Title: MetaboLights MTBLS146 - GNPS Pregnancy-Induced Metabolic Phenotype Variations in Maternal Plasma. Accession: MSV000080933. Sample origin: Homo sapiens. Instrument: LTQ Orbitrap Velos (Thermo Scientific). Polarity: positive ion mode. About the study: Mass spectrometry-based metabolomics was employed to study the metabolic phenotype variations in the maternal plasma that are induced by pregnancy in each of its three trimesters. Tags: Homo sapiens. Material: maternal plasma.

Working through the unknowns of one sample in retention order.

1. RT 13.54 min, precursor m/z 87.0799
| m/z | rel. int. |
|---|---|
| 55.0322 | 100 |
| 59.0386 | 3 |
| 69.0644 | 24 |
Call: Composition C5H11O+; not identified further. This scan alone may not settle the call. Some main peaks are unassigned, so the spectrum may be mixed.

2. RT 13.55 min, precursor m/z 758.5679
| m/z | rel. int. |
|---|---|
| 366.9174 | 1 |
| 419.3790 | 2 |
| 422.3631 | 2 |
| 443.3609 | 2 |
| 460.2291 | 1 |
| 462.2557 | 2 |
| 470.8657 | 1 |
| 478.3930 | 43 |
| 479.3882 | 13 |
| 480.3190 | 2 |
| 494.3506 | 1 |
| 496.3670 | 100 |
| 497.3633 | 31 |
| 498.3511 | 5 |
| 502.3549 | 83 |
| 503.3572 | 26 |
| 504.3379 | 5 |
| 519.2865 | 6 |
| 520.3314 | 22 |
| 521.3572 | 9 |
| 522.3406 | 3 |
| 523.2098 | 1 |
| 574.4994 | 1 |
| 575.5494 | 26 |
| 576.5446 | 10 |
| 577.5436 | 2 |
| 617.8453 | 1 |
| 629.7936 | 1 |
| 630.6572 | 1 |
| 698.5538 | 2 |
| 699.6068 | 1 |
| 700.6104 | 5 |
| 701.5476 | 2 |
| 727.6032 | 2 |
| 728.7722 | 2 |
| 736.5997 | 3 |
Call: Tentatively the lipid PC 34:2 (C42H80NO8P, [M+H]+). Confidence 0.58.
Fragment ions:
575.5494: C35H76O3P+
521.3572: C27H54O7P+
502.3549: C23H53NO8P+
498.3511: C24H53NO7P+
479.3882: C26H56O5P+

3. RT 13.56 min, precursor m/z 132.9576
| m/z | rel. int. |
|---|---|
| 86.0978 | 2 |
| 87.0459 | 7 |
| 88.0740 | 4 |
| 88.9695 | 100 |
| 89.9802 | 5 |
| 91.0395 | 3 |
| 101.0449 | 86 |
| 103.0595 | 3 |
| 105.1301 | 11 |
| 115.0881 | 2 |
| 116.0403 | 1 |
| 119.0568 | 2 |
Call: Reads as inorganic or metal-containing ion. This scan alone may not settle the call. Confidence 0.69.

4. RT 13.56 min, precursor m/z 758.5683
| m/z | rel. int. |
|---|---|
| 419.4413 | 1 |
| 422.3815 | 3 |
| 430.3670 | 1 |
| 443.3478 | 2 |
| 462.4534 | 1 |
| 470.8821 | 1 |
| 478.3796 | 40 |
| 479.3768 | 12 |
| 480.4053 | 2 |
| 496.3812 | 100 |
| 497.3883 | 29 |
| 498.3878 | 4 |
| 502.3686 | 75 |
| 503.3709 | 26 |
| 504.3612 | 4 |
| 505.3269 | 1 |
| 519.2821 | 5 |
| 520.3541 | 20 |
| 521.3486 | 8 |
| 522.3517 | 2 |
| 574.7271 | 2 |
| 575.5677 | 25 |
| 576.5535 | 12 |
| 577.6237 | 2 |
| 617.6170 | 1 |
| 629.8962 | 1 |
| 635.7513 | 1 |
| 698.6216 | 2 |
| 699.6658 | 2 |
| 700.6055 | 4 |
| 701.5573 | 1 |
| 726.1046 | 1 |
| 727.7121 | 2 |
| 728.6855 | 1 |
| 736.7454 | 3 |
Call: Best ion formula, uncertain: C42H81NO8P+. This scan alone may not settle the call. Confidence 0.74.
Fragment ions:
502.3686: C27H53NO5P+
479.3768: C29H51O5+

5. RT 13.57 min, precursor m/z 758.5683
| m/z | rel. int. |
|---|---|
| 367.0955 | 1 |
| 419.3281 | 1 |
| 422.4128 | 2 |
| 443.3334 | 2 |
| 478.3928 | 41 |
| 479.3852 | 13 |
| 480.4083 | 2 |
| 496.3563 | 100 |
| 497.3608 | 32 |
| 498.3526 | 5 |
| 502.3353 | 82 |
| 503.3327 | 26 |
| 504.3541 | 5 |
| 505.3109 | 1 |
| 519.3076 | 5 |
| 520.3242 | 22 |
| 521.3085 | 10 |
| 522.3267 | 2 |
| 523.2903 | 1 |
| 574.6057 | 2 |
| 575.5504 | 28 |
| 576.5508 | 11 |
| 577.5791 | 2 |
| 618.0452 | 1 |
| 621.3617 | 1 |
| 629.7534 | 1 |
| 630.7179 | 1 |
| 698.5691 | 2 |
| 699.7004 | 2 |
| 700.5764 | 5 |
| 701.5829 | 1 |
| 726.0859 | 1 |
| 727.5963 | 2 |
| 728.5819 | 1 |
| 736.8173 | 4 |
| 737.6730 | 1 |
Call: Best ion formula, uncertain: C42H81NO8P+. This scan alone may not settle the call. Confidence 0.70.
Fragment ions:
575.5504: C35H76O3P+
519.3076: C26H48O8P+
498.3526: C24H53NO7P+
496.3563: C28H51NO4P+
479.3852: C26H56O5P+

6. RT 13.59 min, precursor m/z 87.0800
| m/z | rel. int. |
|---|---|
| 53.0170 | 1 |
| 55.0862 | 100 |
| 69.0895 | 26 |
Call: Best ion formula, uncertain: C5H11O+. This scan alone may not settle the call. Some main peaks are unassigned, so the spectrum may be mixed.

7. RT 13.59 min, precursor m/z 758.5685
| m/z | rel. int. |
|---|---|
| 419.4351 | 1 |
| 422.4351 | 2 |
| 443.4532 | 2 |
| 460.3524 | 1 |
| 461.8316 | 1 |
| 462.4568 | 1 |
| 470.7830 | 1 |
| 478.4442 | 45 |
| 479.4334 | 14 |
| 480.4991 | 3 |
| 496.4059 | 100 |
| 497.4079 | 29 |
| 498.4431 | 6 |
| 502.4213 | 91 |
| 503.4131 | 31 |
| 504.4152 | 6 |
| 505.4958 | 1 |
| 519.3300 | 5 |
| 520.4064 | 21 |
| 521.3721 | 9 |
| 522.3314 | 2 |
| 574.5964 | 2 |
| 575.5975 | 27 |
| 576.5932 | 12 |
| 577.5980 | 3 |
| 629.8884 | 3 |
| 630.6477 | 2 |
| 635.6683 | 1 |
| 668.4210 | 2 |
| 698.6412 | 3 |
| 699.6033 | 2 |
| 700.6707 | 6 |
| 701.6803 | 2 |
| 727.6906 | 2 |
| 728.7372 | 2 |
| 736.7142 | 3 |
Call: Likely the lipid PC 34:2 (C42H80NO8P, [M+H]+). This scan alone may not settle the call. Confidence 0.84.
Fragment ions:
503.4131: C32H55O4+

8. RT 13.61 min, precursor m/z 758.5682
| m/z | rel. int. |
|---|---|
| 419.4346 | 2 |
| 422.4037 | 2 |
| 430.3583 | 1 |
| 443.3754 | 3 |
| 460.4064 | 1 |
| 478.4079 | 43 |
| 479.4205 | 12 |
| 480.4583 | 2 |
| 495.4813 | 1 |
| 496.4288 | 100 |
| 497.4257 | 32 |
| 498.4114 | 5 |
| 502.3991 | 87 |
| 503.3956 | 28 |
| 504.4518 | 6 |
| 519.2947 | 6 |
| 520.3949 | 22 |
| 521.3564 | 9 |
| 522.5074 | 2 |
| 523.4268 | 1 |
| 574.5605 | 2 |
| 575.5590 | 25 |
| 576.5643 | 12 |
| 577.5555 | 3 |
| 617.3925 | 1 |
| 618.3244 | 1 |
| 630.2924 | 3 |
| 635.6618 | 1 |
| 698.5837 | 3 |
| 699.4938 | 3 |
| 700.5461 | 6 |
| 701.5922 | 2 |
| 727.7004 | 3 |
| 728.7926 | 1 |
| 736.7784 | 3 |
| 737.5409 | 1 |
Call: Likely the lipid PC 34:2 (C42H80NO8P, [M+H]+). This scan alone may not settle the call. Confidence 0.83.
Fragment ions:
521.3564: C27H54O7P+
504.4518: C29H63NO3P+
502.3991: C28H57NO4P+
479.4205: C27H60O4P+
